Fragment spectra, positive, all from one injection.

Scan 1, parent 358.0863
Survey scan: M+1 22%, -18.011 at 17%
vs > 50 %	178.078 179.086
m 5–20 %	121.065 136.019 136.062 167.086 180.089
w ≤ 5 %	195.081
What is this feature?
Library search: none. Formula: undetermined. Low-mass fragments fit 136.062 C5H6N5+, 121.065 C8H9O+. Eluted at 7.8 min. Collision energy 55.

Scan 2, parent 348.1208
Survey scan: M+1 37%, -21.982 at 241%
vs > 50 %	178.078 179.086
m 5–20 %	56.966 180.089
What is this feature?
C19H19NNaO4+; most likely C19H19NO4 as [M+Na]+. No structure assigned. Eluted at 8.2 min. Collision energy 55.
Chance of each structure for C19H19NO4 [M+Na]+: 19% Fmoc-N-Me-Ala-OH, CC(C(=O)O)N(C)C(=O)OCC1c2ccccc2-c2ccccc21 | 10% Fmoc-Abu-OH, CCC(NC(=O)OCC1c2ccccc2-c2ccccc21)C(=O)O | 8% 3-(9H-fluoren-9-ylmethoxycarbonylamino)butanoic acid, CC(CC(=O)O)NC(=O)OCC1c2ccccc2-c2ccccc21 | 8% Fmoc-GABA-OH, O=C(O)CCCNC(=O)OCC1c2ccccc2-c2ccccc21 | 6% COC(=O)C(C)NC(=O)OCC1c2ccccc2-c2ccccc21 | 49% not listed
Peak assignments: m/z 178.078 C14H10+• | m/z 179.086 C14H11+

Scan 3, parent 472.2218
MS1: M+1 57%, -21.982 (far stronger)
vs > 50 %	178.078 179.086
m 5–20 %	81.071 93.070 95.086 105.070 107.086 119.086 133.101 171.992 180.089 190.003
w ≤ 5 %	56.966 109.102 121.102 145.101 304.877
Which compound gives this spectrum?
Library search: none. Formula: undetermined. Low-mass fragments fit 133.101 C10H13+, 119.086 C9H11+, 107.086 C8H11+, 105.070 C8H9+, 95.086 C7H11+, 93.070 C7H9+, 81.071 C6H9+. Eluted at 8.0 min. Collision energy 55.

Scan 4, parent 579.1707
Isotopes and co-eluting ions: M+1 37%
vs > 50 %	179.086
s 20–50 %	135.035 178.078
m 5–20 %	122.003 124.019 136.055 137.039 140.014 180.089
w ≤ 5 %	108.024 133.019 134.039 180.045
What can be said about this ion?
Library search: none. Formula: undetermined. Eluted at 8.1 min. Collision energy 55.

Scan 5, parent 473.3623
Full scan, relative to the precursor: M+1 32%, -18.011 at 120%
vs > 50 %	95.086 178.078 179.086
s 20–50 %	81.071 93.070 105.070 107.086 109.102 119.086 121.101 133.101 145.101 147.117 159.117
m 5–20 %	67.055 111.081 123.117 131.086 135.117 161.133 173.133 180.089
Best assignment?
C30H49O4+; most likely C30H48O4 as [M+H]+. No structure assigned. Class: Prenol lipids. Eluted at 8.1 min. Collision energy 55.
Peak assignments: m/z 67.055 C5H7+ | m/z 81.071 C6H9+ | m/z 93.070 C7H9+ | m/z 95.086 C7H11+ | m/z 105.070 C8H9+ | m/z 107.086 C8H11+ | m/z 109.102 C8H13+ | m/z 111.081 C7H11O+ | m/z 119.086 C9H11+ | m/z 121.101 C9H13+ | m/z 123.117 C9H15+ | m/z 131.086 C10H11+ | m/z 133.101 C10H13+ | m/z 135.117 C10H15+ | m/z 145.101 C11H13+ | m/z 147.117 C11H15+ | m/z 159.117 C12H15+ | m/z 161.133 C12H17+ | m/z 173.133 C13H17+ | m/z 178.078 C14H10+• | m/z 179.086 C14H11+

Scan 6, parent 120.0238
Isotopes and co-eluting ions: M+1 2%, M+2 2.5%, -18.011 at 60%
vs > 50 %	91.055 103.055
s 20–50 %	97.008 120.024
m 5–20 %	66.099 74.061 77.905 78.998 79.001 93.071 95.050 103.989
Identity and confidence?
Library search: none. Formula: undetermined. Eluted at 7.6 min. Collision energy 55.

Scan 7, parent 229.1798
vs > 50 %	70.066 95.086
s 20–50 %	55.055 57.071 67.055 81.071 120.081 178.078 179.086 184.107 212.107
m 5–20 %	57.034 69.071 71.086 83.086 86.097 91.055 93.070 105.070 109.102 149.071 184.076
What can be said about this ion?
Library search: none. Formula: undetermined. Low-mass fragments fit 109.102 C8H13+, 95.086 C7H11+, 83.086 C6H11+, 81.071 C6H9+. Eluted at 7.6 min. Collision energy 55.

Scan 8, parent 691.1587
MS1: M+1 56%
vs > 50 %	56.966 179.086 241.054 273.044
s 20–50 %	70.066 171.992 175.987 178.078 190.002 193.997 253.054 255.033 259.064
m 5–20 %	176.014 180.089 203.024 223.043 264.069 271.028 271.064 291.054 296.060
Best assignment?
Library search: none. Formula: undetermined. Low-mass fragments fit 70.066 C4H8N+. Eluted at 7.9 min. Collision energy 55.

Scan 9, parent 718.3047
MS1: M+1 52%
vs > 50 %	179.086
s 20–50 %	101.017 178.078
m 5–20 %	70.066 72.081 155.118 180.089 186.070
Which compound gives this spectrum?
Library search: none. Formula: undetermined. Low-mass fragments fit 72.081 C4H10N+, 70.066 C4H8N+. Eluted at 7.6 min. Collision energy 55.

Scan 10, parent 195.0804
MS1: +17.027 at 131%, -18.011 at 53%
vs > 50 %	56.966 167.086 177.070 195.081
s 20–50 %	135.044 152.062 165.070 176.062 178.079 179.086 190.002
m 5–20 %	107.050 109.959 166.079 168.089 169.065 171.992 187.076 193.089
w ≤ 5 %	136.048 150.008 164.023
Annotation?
C14H11O+; most likely C14H10O as [M+H]+. No structure assigned. Eluted at 8.0 min. Collision energy 55.
Chance of each structure for C14H10O [M+H]+: 6% 9-phenanthrol, Oc1cc2ccccc2c2ccccc12 | 4% 9,10-epoxy-9,10-dihydrophenanthrene, c1ccc2c(c1)-c1ccccc1C1OC21 | 3% 1-Hydroxyphenanthrene, Oc1cccc2c1ccc1ccccc12 | 87% not listed
Peak assignments: m/z 107.050 C7H7O+ | m/z 152.062 C12H8+• | m/z 165.070 C13H9+ | m/z 166.079 C13H10+• | m/z 167.086 C13H11+ | m/z 169.065 C12H9O+ | m/z 176.062 C14H8+• | m/z 177.070 C14H9+ | m/z 178.079 C14H10+• | m/z 195.081 C14H11O+ (precursor)

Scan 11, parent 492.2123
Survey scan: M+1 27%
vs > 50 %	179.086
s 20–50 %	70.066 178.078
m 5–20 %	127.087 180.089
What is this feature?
C27H30N3O6+; most likely C27H29N3O6 as [M+H]+. No structure assigned. Eluted at 7.6 min. Collision energy 55.
Chance of each structure for C27H29N3O6 [M+H]+: 10% O=C(NCC(=O)N1CCCC1C(=O)N1CCCC1C(=O)O)OCC1c2ccccc2-c2ccccc21 (in silico) | 90% not listed
Peak assignments: m/z 70.066 C4H8N+ | m/z 127.087 C6H11N2O+ | m/z 178.078 C14H10+• | m/z 179.086 C14H11+

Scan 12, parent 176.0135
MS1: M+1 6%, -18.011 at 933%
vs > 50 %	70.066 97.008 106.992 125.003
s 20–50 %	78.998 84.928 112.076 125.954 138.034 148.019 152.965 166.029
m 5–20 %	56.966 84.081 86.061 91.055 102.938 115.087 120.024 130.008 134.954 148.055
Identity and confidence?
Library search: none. Formula: undetermined. Neutral losses: CO to 148.019, CH2O2 to 130.008. Eluted at 7.6 min. Collision energy 55.

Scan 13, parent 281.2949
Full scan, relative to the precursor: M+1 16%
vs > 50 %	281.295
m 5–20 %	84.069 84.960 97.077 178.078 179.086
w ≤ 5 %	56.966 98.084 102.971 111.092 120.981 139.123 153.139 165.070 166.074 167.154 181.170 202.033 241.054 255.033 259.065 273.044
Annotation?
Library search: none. Formula: undetermined. Low-mass fragments fit 153.139 C9H17N2+, 139.123 C8H15N2+, 111.092 C6H11N2+, 97.077 C5H9N2+. Eluted at 8.2 min. Collision energy 55.

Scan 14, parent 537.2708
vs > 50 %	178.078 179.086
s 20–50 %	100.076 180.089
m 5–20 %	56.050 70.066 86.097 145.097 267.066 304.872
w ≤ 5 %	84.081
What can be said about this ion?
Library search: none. Ranked ion formulas (unconfirmed): C29H37N4O6+, score 0.11. Low-mass fragments fit 145.097 C6H13N2O2+, 100.076 C5H10NO+, 86.097 C5H12N+. Eluted at 7.7 min. Collision energy 55.

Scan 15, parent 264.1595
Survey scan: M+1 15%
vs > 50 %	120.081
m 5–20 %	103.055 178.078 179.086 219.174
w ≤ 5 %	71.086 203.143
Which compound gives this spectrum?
[M+H]+ of C15H21NO3; a weak lead is 2-(4-methylpentanoylamino)-3-phenylpropanoic acid, CC(C)CCC(=O)NC(Cc1ccccc1)C(=O)O or something close to it. Eluted at 7.5 min. Collision energy 55.
Peak assignments: m/z 71.086 C5H11+ | m/z 103.055 C8H7+ | m/z 120.081 C8H10N+ | m/z 178.078 C14H10+• | m/z 179.086 C14H11+ | m/z 203.143 C14H19O+

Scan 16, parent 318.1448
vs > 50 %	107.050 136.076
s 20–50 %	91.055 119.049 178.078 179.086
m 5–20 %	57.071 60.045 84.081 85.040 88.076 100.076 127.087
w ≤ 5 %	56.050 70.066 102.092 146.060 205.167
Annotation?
Tentative composition C16H20N3O4+. Eluted at 7.5 min. Collision energy 55.
Peak assignments: m/z 56.050 C3H6N+ | m/z 57.071 C4H9+ | m/z 60.045 C2H6NO+ | m/z 70.066 C4H8N+ | m/z 84.081 C5H10N+ | m/z 85.040 C3H5N2O+ | m/z 88.076 C4H10NO+ | m/z 91.055 C7H7+ | m/z 100.076 C5H10NO+ | m/z 102.092 C5H12NO+ | m/z 107.050 C7H7O+ | m/z 119.049 C8H7O+ | m/z 127.087 C6H11N2O+ | m/z 136.076 C8H10NO+ | m/z 146.060 C9H8NO+ | m/z 178.078 C14H10+• | m/z 179.086 C14H11+

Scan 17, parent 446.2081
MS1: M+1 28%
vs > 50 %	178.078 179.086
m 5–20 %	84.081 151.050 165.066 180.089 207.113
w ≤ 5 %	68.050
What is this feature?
Tentative composition C26H28N3O4+. Eluted at 7.6 min. Collision energy 55.
Peak assignments: m/z 68.050 C4H6N+ | m/z 84.081 C5H10N+ | m/z 151.050 C7H7N2O2+ | m/z 165.066 C8H9N2O2+ | m/z 178.078 C14H10+• | m/z 179.086 C14H11+ | m/z 207.113 C11H15N2O2+

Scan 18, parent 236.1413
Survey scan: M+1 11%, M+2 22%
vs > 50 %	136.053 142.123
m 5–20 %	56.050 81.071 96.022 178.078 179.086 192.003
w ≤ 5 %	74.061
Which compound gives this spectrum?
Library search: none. Formula: undetermined. Low-mass fragments fit 142.123 C8H16NO+, 81.071 C6H9+. Eluted at 7.5 min. Collision energy 55.

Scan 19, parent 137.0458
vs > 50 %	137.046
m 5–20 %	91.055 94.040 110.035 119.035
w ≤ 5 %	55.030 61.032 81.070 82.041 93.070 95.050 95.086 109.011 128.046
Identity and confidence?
[M+H]+ of C5H4N4O; probably Hypoxanthine, Oc1ncnc2nc[nH]c12 or a near isomer. Eluted at 7.6 min. Collision energy 55.
Chance of each structure for C5H4N4O [M+H]+: 44% Hypoxanthine, Oc1ncnc2nc[nH]c12 | 56% not listed
Peak assignments: m/z 55.030 C2H3N2+ | m/z 82.041 C3H4N3+ | m/z 94.040 C4H4N3+ | m/z 110.035 C4H4N3O+ | m/z 119.035 C5H3N4+ | m/z 137.046 C5H5N4O+ (precursor)

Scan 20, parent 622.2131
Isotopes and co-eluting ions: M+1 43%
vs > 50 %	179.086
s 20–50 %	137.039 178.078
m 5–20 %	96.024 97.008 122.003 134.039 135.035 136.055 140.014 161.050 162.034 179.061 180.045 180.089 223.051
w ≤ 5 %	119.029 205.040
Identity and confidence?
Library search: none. Formula: undetermined. Eluted at 8.2 min. Collision energy 55.

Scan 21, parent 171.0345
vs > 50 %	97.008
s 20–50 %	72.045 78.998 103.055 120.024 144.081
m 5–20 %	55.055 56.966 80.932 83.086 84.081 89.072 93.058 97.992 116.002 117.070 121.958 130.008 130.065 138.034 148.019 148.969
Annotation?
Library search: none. Formula: undetermined. The spectrum may be mixed. Eluted at 7.8 min. Collision energy 55.

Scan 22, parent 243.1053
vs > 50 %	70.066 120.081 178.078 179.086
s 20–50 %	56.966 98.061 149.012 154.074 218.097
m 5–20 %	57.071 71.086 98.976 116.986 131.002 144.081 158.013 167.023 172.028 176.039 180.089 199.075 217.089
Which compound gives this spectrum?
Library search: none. Formula: undetermined. Low-mass fragments fit 71.086 C5H11+. Eluted at 7.6 min. Collision energy 55.

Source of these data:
Species: Bacteroides thetaiotaomicron
MS platform: Thermo Q-Exactive HF
Sample metadata: strain: ATCC 29148; material: microbial cells; method: Fmoc-derivatization-LC-HRMS; treatment: 13C-labelled inulin tracer; time: 24 h; sample source: Bacteroides thetaiotaomicron cells
Project: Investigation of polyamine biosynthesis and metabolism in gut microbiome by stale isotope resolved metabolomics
